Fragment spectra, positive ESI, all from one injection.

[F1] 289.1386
60.0562 | 141
70.0654 | 669 <C4H8N+>
84.0807 | 181 <C5H10N+>
86.0968 | 152 <C5H12N+>
116.0712 | 132 <C5H10NO2+>
146.0922 | 201
175.1190 | 489
229.1175 | 236 <C10H17N2O4+ loss of C2H4O2>
271.1777 | 118
289.1383 | 999 <C12H21N2O6+ precursor>
Interpretation: Best ion formula, uncertain: C12H21N2O6+. A better scan would help confirm this. Estimated probability 0.76. Eluted at 0.3 min.

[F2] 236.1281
50.5546 | 46
54.7214 | 47
81.1605 | 58
82.7839 | 55
91.1506 | 64
105.0699 | 999 <C8H9+>
137.1069 | 130
177.5793 | 67
236.1281 | 789 <C13H18NO3+ precursor>
Interpretation: Best ion formula, uncertain: C13H18NO3+. Estimated probability 0.67. Eluted at 0.7 min.

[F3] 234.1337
57.0702 | 57 <C4H9+>
57.9738 | 60
88.0399 | 86 <C3H6NO2+>
104.0706 | 999 <C4H10NO2+>
118.9243 | 64
124.0757 | 105 <C7H10NO+>
132.0460 | 71
202.1079 | 80 <C9H16NO4+ loss of CH4O>
234.1337 | 116 <C10H20NO5+ precursor>
Interpretation: [M+H]+ of C10H19NO5; best candidate, uncertain: Methyl pantothenate, COC(=O)CCNC(=O)C(O)C(C)(C)CO. Likely class: Carboxylic acids and derivatives. Estimated probability 0.63. Eluted at 1.6 min.
Candidates for C10H19NO5 [M+H]+, with the chance of each: Methyl pantothenate, COC(=O)CCNC(=O)C(O)C(C)(C)CO 63%; other 37%

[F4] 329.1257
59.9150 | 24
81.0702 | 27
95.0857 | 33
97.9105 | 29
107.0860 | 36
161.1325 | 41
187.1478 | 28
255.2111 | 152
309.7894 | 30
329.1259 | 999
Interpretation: Low-mass fragments fit 161.1325 C12H17+, 107.0860 C8H11+, 95.0857 C7H11+, 81.0702 C6H9+. Formula: undetermined. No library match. Eluted at 4.4 min.

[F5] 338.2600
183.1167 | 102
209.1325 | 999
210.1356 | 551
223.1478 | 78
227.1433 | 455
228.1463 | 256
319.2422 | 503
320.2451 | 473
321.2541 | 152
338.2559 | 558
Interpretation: Formula: undetermined. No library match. Eluted at 4.9 min.

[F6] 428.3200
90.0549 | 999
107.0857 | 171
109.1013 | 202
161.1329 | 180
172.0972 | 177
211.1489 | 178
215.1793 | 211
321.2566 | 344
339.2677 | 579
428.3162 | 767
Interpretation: Low-mass fragments fit 172.0972 C8H14NO3+, 161.1329 C12H17+, 109.1013 C8H13+, 107.0857 C8H11+, 90.0549 C3H8NO2+. Formula candidates: C24H46NO3S+ (score 0.15, explains 73%). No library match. Eluted at 5.3 min.

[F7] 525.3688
70.0655 | 285 <C4H8N+>
95.0602 | 44 <C5H7N2+>
116.0706 | 999 <C5H10NO2+>
120.0808 | 411 <C8H10N+>
126.1265 | 51
138.0074 | 42
191.9850 | 45
210.0711 | 48
258.1018 | 42
323.0399 | 38
Interpretation: Best ion formula, uncertain: C32H49N2O4+. Estimated probability 0.85. Eluted at 7.8 min.

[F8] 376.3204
82.9260 | 37
86.0965 | 999 <C5H12N+>
97.1037 | 46
333.1502 | 69
335.1663 | 468
336.1719 | 84
376.3188 | 449 <C24H42NO2+ precursor>
Interpretation: Best ion formula, uncertain: C24H42NO2+. This ion alone may not settle the call. Estimated probability 0.89. Eluted at 7.8 min.

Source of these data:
Sample origin: Rattus
Acquired on: Q Exactive
Study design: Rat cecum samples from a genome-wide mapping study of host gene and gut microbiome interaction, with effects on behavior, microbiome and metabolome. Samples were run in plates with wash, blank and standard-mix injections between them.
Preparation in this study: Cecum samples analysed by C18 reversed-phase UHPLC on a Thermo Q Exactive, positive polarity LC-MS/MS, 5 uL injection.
Material: cecum
Method: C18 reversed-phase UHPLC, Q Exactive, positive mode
Data set: SEED - Rat Cecum
Repository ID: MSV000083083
